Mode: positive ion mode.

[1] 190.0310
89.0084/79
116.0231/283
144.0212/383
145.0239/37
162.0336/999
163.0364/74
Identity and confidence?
Likely calcium adduct ion: CaC6H13NOCl+. Observed at 1.4 min.

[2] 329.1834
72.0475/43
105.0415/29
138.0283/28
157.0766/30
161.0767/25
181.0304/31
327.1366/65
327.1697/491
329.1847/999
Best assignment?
Tentative composition C17H26N2NaO3+. A better scan would help confirm this. Observed at 2.7 min.

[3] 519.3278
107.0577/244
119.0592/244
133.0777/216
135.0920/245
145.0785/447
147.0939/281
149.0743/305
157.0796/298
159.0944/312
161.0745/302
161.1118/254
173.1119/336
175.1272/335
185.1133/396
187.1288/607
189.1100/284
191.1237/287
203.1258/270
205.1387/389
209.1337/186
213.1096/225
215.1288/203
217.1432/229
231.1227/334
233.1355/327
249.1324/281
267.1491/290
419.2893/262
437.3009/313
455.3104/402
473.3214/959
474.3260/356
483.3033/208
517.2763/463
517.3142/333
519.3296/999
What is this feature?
Mass differences fit CH2O2 to 473.3214, CH2O2 + H2O to 455.3104. Low-mass fragments fit 135.0920 C8H11N2+. Observed at 3.6 min.

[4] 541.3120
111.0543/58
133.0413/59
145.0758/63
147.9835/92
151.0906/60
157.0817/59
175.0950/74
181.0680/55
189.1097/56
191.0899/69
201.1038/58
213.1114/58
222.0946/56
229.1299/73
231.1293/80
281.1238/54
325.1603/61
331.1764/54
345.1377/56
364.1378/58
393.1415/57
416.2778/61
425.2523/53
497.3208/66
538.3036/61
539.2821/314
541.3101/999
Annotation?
Mass differences fit CO2 to 497.3208. Low-mass fragments fit 145.0758 C9H9N2+. Observed at 3.7 min.

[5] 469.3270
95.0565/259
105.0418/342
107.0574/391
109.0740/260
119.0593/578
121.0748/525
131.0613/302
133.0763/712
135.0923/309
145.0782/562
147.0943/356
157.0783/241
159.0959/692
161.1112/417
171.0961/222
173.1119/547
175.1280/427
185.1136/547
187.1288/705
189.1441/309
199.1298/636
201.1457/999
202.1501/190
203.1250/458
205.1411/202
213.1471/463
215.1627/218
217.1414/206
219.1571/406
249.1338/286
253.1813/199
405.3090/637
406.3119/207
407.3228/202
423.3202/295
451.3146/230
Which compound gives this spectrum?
Mass differences fit H2O to 451.3146, CH2O2 to 423.3202, CH2O2 + H2O to 405.3090. Low-mass fragments fit 133.0763 C8H9N2+. Observed at 4.0 min.

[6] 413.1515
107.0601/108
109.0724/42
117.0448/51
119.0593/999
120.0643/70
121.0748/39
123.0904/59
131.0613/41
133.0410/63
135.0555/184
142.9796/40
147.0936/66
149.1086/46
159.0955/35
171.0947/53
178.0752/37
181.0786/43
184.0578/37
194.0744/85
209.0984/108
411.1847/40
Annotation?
Low-mass fragments fit 117.0448 C7H5N2+, 107.0601 C6H7N2+. Observed at 4.5 min.

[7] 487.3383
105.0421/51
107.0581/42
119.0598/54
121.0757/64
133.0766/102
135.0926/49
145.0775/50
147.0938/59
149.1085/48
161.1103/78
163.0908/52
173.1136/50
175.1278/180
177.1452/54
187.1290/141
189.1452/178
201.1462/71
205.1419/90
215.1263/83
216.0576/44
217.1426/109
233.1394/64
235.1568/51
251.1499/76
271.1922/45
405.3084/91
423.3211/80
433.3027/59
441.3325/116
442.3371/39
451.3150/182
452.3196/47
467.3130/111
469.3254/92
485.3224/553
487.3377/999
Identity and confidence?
Mass differences fit CH2O2 to 441.3325, CH2O2 + H2O to 423.3211. Low-mass fragments fit 121.0757 C7H9N2+. Observed at 4.6 min.

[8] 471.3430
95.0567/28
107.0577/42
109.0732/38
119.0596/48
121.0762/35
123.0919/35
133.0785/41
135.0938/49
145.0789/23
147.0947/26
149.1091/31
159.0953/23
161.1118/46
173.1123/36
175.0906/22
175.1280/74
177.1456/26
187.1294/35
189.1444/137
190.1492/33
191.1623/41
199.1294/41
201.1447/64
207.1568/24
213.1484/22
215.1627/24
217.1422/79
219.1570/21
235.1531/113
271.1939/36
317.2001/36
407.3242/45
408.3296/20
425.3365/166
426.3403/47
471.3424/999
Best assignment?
Mass differences fit CH2O2 to 425.3365. Low-mass fragments fit 123.0919 C7H11N2+, 121.0762 C7H9N2+. Observed at 5.1 min.

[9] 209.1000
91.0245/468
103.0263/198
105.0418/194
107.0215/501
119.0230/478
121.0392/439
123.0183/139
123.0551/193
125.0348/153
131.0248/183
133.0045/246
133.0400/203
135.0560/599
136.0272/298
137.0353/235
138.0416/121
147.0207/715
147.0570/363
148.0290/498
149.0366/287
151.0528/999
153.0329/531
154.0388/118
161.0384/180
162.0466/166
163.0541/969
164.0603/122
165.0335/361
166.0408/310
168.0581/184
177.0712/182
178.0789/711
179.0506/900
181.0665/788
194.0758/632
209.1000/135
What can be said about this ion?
Tentative composition C12H17OS+. The call may need more than this one scan. Much of the strong signal is not assigned to this ion. Observed at 5.1 min.

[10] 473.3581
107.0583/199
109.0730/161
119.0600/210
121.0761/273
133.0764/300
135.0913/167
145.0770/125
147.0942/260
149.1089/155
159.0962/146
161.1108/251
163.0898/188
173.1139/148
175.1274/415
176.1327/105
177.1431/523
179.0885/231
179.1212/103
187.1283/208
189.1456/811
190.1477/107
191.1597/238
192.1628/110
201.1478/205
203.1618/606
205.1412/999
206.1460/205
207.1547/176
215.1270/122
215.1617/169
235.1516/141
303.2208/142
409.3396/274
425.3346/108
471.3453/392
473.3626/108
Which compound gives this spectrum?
Low-mass fragments fit 135.0913 C8H11N2+, 133.0764 C8H9N2+, 121.0761 C7H9N2+, 119.0600 C7H7N2+. Observed at 5.2 min.

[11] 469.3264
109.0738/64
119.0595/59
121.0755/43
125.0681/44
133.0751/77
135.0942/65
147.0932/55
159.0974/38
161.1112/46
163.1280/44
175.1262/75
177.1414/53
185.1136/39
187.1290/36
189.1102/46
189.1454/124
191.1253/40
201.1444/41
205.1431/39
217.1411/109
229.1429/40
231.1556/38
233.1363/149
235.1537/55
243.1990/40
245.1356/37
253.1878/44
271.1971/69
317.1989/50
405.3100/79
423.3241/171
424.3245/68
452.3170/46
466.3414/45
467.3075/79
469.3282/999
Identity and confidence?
Mass differences fit CH2O2 + H2O to 405.3100. Observed at 5.4 min.

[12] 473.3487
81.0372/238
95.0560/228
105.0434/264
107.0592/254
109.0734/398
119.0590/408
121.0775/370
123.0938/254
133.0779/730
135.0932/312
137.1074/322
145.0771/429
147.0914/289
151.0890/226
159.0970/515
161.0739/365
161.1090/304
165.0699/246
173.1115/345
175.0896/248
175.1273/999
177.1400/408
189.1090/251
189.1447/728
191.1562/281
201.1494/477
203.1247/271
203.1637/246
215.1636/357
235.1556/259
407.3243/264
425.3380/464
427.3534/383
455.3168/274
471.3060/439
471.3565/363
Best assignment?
Low-mass fragments fit 147.0914 C9H11N2+, 137.1074 C8H13N2+. Observed at 5.5 min.

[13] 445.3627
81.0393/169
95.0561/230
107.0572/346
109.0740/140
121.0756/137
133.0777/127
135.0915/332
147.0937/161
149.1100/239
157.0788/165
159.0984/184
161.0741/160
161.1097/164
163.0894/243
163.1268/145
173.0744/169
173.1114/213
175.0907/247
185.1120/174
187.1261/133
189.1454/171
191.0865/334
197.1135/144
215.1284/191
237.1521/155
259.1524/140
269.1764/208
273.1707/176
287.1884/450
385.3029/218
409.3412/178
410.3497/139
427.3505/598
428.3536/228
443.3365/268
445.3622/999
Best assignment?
Mass differences fit H2O to 427.3505, 2 H2O to 409.3412. Low-mass fragments fit 135.0915 C8H11N2+, 121.0756 C7H9N2+. Observed at 5.5 min.

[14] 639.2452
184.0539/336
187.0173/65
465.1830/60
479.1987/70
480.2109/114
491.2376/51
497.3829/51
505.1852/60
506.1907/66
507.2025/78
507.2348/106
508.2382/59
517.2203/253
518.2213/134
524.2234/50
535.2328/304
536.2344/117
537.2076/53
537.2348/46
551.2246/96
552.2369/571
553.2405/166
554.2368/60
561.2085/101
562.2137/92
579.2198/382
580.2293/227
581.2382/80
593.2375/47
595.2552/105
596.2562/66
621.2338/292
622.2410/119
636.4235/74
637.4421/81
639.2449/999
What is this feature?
Likely formula C35H34N4O8 ([M+H]+, ion C35H35N4O8+). Observed at 5.6 min.

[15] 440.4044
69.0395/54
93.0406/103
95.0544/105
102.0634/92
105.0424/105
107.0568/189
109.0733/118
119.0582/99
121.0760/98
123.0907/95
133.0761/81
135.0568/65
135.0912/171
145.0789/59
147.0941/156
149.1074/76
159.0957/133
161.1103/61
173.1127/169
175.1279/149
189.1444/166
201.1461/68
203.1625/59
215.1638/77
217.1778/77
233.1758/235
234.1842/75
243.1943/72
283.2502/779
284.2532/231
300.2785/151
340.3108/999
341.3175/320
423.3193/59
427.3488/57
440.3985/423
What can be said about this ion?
Low-mass fragments fit 149.1074 C9H13N2+, 135.0912 C8H11N2+, 133.0761 C8H9N2+, 121.0760 C7H9N2+. Observed at 5.6 min.

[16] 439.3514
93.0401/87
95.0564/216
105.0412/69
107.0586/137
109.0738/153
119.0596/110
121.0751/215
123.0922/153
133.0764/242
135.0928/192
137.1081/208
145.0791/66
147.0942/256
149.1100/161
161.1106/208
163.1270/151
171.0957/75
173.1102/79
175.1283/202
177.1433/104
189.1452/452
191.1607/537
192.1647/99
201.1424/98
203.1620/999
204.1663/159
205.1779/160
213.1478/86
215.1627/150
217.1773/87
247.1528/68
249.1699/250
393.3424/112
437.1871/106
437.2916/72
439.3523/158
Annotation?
Low-mass fragments fit 133.0764 C8H9N2+. Observed at 5.9 min.

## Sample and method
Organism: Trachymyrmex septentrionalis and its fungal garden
Acquired on: impact HD
Study design: Extracts of Trachymyrmex septentrionalis fungus gardens were collected on sampling trips in New Jersey (2017) and North Carolina (2019) and profiled by LC-MS/MS. The design is observational, comparing sampling region and garden chamber, with blanks, QC and standards included.
Latitude and longitude as deposited: 35.86 N, 78.76 W
Extract: dichloromethane:methanol 2:1
Material: fungus garden
Dataset: Trachymyrmex septentrionalis fungus gardens - NJ2017-NC2019
